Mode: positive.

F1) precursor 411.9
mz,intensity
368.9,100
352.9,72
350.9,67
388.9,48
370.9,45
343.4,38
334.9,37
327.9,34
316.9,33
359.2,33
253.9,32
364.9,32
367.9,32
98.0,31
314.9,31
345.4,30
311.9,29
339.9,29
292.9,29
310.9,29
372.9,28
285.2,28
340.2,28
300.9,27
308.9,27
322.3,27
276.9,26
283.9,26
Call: Reads as inorganic or metal-containing ion. Observed at 13.6 min.

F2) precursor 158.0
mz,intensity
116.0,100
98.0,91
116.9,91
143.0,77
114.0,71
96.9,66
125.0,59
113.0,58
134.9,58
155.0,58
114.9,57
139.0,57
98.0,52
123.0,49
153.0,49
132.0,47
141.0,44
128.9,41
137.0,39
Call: Reads as inorganic or metal-containing ion. Observed at 13.6 min.

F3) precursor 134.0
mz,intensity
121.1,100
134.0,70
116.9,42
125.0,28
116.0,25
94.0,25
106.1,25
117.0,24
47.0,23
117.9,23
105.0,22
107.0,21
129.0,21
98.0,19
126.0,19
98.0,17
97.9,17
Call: Reads as inorganic or metal-containing ion. A better scan would help confirm this. Observed at 13.6 min.

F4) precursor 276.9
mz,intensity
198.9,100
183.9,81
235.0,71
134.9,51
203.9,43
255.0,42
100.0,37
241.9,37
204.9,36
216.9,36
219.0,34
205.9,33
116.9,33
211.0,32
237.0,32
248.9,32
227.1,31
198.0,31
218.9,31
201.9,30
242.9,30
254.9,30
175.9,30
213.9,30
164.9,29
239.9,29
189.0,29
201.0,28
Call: Reads as inorganic or metal-containing ion. Observed at 13.7 min.

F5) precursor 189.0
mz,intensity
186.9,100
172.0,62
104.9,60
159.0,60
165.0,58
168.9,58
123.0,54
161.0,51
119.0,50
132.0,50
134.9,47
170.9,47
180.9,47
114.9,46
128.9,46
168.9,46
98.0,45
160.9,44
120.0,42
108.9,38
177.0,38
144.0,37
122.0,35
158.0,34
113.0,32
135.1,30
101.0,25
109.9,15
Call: Reads as inorganic or metal-containing ion. Observed at 13.7 min.

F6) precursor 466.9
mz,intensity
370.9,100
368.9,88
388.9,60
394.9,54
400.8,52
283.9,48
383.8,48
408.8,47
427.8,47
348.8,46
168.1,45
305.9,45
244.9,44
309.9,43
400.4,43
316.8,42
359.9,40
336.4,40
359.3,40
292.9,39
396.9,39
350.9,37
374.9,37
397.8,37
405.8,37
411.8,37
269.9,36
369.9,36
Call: Reads as inorganic or metal-containing ion. Observed at 13.7 min.

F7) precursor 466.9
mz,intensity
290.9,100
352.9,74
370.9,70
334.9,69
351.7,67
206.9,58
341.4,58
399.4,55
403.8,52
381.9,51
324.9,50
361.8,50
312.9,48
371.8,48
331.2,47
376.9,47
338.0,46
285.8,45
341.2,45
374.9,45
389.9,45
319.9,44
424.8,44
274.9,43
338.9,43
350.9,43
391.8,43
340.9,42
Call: Reads as inorganic or metal-containing ion. Observed at 13.8 min.

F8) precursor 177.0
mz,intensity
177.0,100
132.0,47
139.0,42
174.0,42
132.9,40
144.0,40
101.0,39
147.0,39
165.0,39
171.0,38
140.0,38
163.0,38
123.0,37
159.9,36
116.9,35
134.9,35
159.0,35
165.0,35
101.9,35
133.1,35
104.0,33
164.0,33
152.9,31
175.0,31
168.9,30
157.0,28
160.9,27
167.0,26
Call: Reads as inorganic or metal-containing ion. Observed at 13.8 min.

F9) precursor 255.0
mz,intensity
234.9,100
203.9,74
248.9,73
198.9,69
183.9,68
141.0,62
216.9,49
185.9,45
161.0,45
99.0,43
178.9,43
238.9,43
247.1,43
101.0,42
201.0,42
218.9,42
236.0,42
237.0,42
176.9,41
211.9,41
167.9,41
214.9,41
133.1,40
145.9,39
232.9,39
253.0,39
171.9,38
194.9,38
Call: Reads as inorganic or metal-containing ion. Observed at 13.8 min.

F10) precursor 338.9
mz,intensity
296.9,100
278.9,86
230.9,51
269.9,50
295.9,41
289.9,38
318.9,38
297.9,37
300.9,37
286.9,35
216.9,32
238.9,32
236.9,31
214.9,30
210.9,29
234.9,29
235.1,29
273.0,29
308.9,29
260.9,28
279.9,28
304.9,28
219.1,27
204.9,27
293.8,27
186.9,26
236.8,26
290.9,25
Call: Reads as inorganic or metal-containing ion. Observed at 13.8 min.

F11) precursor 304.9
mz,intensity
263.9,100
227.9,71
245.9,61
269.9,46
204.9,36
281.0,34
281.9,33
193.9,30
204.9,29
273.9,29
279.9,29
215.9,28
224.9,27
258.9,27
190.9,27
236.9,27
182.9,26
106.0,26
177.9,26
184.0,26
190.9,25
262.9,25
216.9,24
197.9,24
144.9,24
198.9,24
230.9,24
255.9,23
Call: Reads as inorganic or metal-containing ion. Observed at 13.9 min.

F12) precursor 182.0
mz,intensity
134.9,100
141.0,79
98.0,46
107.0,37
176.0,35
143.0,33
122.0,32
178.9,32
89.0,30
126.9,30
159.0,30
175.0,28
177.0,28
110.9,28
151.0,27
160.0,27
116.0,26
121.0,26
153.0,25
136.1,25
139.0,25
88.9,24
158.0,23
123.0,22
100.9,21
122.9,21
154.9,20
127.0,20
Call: Reads as inorganic or metal-containing ion. Observed at 13.9 min.

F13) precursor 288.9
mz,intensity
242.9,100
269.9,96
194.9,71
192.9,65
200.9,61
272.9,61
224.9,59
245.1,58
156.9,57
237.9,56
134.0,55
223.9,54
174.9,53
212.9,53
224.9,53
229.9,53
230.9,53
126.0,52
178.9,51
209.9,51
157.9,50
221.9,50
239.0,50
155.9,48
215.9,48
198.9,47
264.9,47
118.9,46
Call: Reads as inorganic or metal-containing ion. Observed at 13.9 min.

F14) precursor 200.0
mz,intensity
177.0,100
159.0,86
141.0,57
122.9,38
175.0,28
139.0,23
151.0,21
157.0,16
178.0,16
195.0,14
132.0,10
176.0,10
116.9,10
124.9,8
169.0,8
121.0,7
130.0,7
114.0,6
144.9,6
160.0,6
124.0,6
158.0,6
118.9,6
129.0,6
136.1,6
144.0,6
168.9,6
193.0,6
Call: Reads as inorganic or metal-containing ion. Observed at 13.9 min.

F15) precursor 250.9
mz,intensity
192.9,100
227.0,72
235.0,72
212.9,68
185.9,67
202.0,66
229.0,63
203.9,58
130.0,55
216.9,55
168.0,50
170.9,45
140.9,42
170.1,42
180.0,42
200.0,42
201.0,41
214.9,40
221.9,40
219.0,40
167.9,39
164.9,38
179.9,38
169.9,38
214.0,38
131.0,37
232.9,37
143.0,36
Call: Reads as inorganic or metal-containing ion. Observed at 13.9 min.

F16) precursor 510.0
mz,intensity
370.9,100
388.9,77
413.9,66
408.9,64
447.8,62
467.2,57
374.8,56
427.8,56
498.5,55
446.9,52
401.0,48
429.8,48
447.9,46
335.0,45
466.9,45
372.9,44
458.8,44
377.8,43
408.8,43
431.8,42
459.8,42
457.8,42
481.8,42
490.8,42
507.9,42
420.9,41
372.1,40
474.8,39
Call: Reads as inorganic or metal-containing ion. Observed at 14.0 min.

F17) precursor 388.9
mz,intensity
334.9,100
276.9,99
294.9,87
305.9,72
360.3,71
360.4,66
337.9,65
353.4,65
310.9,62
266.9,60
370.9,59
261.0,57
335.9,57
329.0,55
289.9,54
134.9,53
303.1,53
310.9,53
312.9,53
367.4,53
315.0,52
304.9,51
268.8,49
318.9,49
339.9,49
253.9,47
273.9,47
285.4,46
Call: Reads as inorganic or metal-containing ion. Observed at 14.0 min.

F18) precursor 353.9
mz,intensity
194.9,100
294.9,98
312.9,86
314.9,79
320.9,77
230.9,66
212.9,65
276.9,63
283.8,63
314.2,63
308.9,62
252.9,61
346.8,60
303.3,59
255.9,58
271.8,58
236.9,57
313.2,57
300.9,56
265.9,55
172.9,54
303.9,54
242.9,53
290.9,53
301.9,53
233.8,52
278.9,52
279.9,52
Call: Reads as inorganic or metal-containing ion. Observed at 14.0 min.

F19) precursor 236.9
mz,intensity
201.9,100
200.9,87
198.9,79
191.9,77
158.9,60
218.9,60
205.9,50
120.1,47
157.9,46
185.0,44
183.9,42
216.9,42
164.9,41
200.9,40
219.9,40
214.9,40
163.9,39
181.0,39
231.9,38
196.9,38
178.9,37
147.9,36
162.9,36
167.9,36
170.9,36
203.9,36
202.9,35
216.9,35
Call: Reads as inorganic or metal-containing ion. Observed at 14.0 min.

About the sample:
Sample origin: Homo sapiens
Acquired on: maXis
Extract: ethyl acetate then methanol
Method: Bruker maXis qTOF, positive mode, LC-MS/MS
Clinical group: cystic fibrosis
Material: sputum
Title: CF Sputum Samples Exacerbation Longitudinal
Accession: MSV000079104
